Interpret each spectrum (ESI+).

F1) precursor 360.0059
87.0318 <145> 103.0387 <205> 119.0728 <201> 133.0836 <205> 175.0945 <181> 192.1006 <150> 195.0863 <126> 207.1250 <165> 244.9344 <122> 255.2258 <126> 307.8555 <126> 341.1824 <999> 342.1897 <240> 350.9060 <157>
By mass alone: 103.0387 C4H7O3+. tR 145 s.

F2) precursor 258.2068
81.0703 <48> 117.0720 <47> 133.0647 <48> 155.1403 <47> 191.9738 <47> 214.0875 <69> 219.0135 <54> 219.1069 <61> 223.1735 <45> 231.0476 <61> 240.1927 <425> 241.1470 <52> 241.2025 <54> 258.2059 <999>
Likely formula C14H27NO3 ([M+H]+, ion C14H28NO3+). tR 162 s.

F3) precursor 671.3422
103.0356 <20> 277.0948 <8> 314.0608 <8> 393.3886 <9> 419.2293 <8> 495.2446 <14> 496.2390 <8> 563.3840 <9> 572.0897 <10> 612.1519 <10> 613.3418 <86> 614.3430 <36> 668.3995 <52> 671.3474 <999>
Not annotated. tR 185 s.

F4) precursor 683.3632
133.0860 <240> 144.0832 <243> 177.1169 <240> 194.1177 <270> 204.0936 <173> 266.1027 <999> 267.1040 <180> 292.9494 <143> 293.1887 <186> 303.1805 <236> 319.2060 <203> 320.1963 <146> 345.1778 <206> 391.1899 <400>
By mass alone: 133.0860 C6H13O3+. Often a marker: 133.0860 (polyethylene glycol unit); isomers are possible. tR 244 s.

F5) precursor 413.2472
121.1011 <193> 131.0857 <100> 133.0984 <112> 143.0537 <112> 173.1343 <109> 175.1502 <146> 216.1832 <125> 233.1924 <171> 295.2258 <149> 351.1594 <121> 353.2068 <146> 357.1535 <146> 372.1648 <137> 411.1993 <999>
By mass alone: 131.0857 C10H11+, 121.1011 C9H13+. tR 323 s.

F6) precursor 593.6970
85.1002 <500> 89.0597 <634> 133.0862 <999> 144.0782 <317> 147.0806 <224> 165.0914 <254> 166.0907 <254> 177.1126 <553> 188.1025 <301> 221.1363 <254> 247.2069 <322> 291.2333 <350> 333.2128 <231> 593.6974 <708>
By mass alone: 165.0914 C10H13O2+, 133.0862 C6H13O3+, 89.0597 C4H9O2+, 85.1002 C6H13+. Often a marker: 133.0862 (polyethylene glycol unit), 89.0597 (polyethylene glycol unit); isomers are possible. tR 370 s.

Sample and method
Species: Homo sapiens
MS platform: maXis
Study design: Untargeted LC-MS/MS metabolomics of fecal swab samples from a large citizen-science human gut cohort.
Clinical group: healthy
Material: feces
Extract: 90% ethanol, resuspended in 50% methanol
Study: AmericanGut3K dataset
Keywords: Fecal
